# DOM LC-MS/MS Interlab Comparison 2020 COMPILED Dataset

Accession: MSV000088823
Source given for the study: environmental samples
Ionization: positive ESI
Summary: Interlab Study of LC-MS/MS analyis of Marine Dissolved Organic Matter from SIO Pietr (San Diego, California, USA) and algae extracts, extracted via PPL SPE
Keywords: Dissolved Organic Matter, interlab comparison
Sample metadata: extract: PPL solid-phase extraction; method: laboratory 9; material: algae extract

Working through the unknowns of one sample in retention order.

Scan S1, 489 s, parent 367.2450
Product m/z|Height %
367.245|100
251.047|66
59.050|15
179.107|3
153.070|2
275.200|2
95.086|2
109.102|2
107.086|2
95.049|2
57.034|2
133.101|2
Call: The ion is C19H36NaO5+. Another ion of the same compound would help confirm this.

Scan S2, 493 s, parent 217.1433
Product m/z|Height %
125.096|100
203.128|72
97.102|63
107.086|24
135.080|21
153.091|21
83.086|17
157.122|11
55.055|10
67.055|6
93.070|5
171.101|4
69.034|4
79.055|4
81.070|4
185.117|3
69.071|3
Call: [M+H]+ of C11H20O4, probably Dimethyl azelate, COC(=O)CCCCCCCC(=O)OC. Likely class: Fatty Acyls. Confidence 0.71.
Candidates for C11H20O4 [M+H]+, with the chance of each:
  Dimethyl azelate, COC(=O)CCCCCCCC(=O)OC (0.71)
  10-Methoxy-10-oxodecanoic acid, COC(=O)CCCCCCCCC(=O)O (0.04)
  none of these (0.25)
Peak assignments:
  55.055: C4H7+
  67.055: C5H7+
  69.034: C4H5O+
  79.055: C6H7+
  81.070: C6H9+
  83.086: C6H11+
  93.070: C7H9+
  97.102: C7H13+
  107.086: C8H11+
  125.096: C8H13O+ (loss of C3H8O3)
  135.080: C9H11O+ (loss of C2H10O3)
  153.091: C9H13O2+ (loss of C2H8O2)
  157.122: C9H17O2+ (piece *CCCCCCCC(=O)OC)
  171.101: C9H15O3+ (loss of C2H6O)
  203.128: C10H19O4+ (loss of CH2)

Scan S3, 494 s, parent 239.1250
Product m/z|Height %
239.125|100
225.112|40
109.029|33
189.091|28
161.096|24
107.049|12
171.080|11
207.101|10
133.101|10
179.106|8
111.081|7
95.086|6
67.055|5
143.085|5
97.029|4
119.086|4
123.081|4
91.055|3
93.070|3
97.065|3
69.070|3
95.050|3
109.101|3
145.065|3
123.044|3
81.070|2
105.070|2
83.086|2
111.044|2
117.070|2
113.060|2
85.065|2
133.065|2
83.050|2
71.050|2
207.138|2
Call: Tentative composition C11H20NaO4+. This scan alone may not settle the call. Confidence 0.86.
Peak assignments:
  67.055: C5H7+
  69.070: C5H9+
  71.050: C4H7O+
  81.070: C6H9+
  83.050: C5H7O+
  83.086: C6H11+
  85.065: C5H9O+
  91.055: C7H7+
  93.070: C7H9+
  95.050: C6H7O+
  95.086: C7H11+
  97.029: C5H5O2+
  97.065: C6H9O+
  105.070: C8H9+
  107.049: C7H7O+
  109.029: C6H5O2+
  109.101: C8H13+
  111.044: C6H7O2+
  111.081: C7H11O+
  113.060: C6H9O2+
  117.070: C9H9+
  119.086: C9H11+
  123.044: C7H7O2+
  123.081: C8H11O+
  133.065: C9H9O+
  133.101: C10H13+
  143.085: C11H11+ (loss of H9NaO4)
  161.096: C11H13O+ (loss of H7NaO3)
  179.106: C11H15O2+ (loss of H5NaO2)
  239.125: C11H20NaO4+ (precursor)

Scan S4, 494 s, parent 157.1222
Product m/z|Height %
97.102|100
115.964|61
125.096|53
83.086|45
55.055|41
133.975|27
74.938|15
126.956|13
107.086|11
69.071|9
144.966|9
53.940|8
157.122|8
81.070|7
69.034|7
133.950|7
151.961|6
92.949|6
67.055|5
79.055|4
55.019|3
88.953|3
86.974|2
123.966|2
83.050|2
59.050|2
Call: C9H17O2+; most likely C9H16O2 as [M+H]+. No structure assigned. Confidence 0.86.
Peak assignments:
  55.055: C4H7+
  67.055: C5H7+ (loss of C4H10O2)
  69.034: C4H5O+ (loss of C5H12O)
  69.071: C5H9+ (loss of C4H8O2)
  79.055: C6H7+ (loss of C3H10O2)
  81.070: C6H9+ (loss of C3H8O2)
  83.086: C6H11+ (loss of C3H6O2)
  97.102: C7H13+ (loss of C2H4O2)
  107.086: C8H11+ (loss of CH6O2)
  125.096: C8H13O+ (loss of CH4O)
  157.122: C9H17O2+ (precursor)

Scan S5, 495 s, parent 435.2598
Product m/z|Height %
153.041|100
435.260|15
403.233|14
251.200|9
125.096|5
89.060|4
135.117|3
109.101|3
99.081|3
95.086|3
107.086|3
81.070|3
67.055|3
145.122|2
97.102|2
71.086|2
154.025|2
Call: Tentative composition C22H35N4O5+. Confidence 0.53.
Peak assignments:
  125.096: C8H13O+
  153.041: C5H5N4O2+
  251.200: C16H27O2+
  403.233: C21H31N4O4+ (loss of CH4O)
  435.260: C22H35N4O5+ (precursor)

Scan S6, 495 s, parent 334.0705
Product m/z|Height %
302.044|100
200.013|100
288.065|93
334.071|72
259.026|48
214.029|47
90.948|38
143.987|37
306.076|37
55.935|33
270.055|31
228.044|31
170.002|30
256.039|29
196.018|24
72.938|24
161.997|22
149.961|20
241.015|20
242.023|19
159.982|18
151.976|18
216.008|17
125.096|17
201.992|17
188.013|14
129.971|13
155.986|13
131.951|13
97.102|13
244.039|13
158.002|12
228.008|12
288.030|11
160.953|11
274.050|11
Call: Reads as iron adduct ion (FeC12H22O7+). Confidence 0.83.

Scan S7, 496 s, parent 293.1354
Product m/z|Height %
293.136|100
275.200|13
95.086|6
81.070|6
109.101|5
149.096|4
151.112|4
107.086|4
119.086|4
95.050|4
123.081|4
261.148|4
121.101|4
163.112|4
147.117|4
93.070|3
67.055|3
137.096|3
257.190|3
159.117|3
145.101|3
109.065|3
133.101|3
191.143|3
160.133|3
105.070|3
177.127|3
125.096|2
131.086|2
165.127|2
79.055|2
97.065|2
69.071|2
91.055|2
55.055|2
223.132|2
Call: The ion is C14H22NaO5+. Another ion of the same compound would help confirm this. Confidence 0.97.
Peak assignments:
  55.055: C4H7+
  67.055: C5H7+
  69.071: C5H9+
  79.055: C6H7+
  81.070: C6H9+
  91.055: C7H7+
  93.070: C7H9+
  95.050: C6H7O+
  95.086: C7H11+
  97.065: C6H9O+
  105.070: C8H9+
  107.086: C8H11+
  109.065: C7H9O+
  109.101: C8H13+
  119.086: C9H11+
  121.101: C9H13+
  123.081: C8H11O+
  125.096: C8H13O+
  131.086: C10H11+
  133.101: C10H13+
  137.096: C9H13O+
  145.101: C11H13+
  147.117: C11H15+
  149.096: C10H13O+
  151.112: C10H15O+
  159.117: C12H15+
  163.112: C11H15O+
  165.127: C11H17O+
  177.127: C12H17O+
  191.143: C13H19O+
  223.132: C13H19O3+ (loss of CH3NaO2)
  293.136: C14H22NaO5+ (precursor)

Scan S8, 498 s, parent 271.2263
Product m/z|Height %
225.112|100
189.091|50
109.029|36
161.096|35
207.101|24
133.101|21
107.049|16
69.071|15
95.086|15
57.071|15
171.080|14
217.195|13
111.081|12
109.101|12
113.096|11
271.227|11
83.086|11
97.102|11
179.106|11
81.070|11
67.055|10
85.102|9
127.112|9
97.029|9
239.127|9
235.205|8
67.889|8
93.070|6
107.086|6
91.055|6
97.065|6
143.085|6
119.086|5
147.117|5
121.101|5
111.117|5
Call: The ion is C16H31O3+. Another ion of the same compound would help confirm this. Some main peaks are unassigned, so the spectrum may be mixed.

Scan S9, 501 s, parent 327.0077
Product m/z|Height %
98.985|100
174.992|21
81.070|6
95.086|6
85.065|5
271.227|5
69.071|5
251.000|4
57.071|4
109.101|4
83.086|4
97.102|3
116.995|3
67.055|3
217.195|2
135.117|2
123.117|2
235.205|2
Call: The ion is C9H19Cl3O4P+.

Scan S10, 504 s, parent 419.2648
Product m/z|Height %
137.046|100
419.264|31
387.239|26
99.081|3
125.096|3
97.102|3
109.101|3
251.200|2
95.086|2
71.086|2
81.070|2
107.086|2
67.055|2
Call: C22H35N4O4+; most likely C22H34N4O4 as [M+H]+. No structure assigned. Confidence 0.86.
Peak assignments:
  137.046: C5H5N4O+
  387.239: C21H31N4O3+ (loss of CH4O)
  419.264: C22H35N4O4+ (precursor)

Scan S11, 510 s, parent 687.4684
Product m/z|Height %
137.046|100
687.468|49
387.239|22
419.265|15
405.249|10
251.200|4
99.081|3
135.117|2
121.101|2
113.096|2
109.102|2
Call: Small ions: 137.046 C5H5N4O+. Candidate ion formulas, none certain: C38H63N4O7+ (92% of fragment height). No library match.

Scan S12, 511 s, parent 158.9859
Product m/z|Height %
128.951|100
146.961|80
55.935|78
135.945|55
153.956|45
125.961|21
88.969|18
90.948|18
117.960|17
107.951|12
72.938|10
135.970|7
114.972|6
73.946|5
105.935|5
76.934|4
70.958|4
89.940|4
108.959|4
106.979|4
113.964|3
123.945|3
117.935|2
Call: Likely inorganic or metal-containing ion. Confidence 0.80.

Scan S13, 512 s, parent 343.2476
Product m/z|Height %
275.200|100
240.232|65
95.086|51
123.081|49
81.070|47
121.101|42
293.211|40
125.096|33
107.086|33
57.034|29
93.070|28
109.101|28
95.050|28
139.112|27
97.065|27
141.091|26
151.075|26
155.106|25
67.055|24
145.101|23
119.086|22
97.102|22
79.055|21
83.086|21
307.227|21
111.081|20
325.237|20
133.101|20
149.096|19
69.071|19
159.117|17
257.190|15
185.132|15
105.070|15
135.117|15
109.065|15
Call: Tentative composition C19H35O5+. Confidence 0.89.
Peak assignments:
  57.034: C3H5O+
  67.055: C5H7+
  69.071: C5H9+
  79.055: C6H7+
  81.070: C6H9+
  83.086: C6H11+
  93.070: C7H9+
  95.050: C6H7O+
  95.086: C7H11+
  97.065: C6H9O+
  97.102: C7H13+
  105.070: C8H9+
  107.086: C8H11+
  109.065: C7H9O+
  109.101: C8H13+
  111.081: C7H11O+
  119.086: C9H11+
  121.101: C9H13+
  123.081: C8H11O+
  125.096: C8H13O+
  133.101: C10H13+
  135.117: C10H15+
  139.112: C9H15O+
  141.091: C8H13O2+
  145.101: C11H13+
  149.096: C10H13O+
  151.075: C9H11O2+
  155.106: C9H15O2+
  159.117: C12H15+
  185.132: C14H17+
  257.190: C18H25O+ (loss of CH10O4)
  275.200: C18H27O2+ (loss of CH8O3)
  293.211: C18H29O3+ (loss of CH6O2)
  307.227: C19H31O3+ (loss of 2 H2O)
  325.237: C19H33O4+ (loss of H2O)

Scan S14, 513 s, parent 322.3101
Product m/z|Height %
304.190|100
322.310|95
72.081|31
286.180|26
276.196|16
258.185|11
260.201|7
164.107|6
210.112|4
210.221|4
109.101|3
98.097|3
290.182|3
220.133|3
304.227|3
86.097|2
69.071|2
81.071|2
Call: Tentative composition C21H40NO+. This scan alone may not settle the call.

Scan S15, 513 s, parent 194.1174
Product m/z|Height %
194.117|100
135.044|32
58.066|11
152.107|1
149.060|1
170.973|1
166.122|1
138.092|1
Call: C11H16NO2+; most likely C11H16NO2 as [M]+. No structure assigned. Confidence 0.88.
Candidates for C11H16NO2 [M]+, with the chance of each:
  (4-carboxyphenyl)methyl-trimethylazanium, C[N+](C)(C)Cc1ccc(C(=O)O)cc1 (0.53)
  (3-carboxyphenyl)methyl-trimethylazanium, C[N+](C)(C)Cc1cccc(C(=O)O)c1 (0.06)
  none of these (0.41)
Peak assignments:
  58.066: C3H8N+
  135.044: C8H7O2+ (loss of C3H9N)
  194.117: C11H16NO2+ (precursor)

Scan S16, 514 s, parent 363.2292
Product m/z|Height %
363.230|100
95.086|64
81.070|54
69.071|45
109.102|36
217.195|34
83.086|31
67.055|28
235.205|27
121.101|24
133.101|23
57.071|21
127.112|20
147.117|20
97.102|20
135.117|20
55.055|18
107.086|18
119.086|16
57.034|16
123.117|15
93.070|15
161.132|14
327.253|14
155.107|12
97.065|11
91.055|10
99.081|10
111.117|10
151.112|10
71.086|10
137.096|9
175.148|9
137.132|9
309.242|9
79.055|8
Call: Losses from the precursor: HCl to 327.253. Small ions: 161.132 C12H17+, 155.107 C9H15O2+, 151.112 C10H15O+, 147.117 C11H15+, 137.132 C10H17+, 137.096 C9H13O+, 135.117 C10H15+, 133.101 C10H13+, 127.112 C8H15O+, 123.117 C9H15+, 121.101 C9H13+, 119.086 C9H11+, 111.117 C8H15+, 109.102 C8H13+, 107.086 C8H11+, 99.081 C6H11O+, 97.102 C7H13+, 97.065 C6H9O+, 95.086 C7H11+, 93.070 C7H9+, 91.055 C7H7+, 83.086 C6H11+, 81.070 C6H9+, 79.055 C6H7+, 71.086 C5H11+. Commonly read as 91.055 (benzyl or tropylium), though other structures fit. Formula: undetermined. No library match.
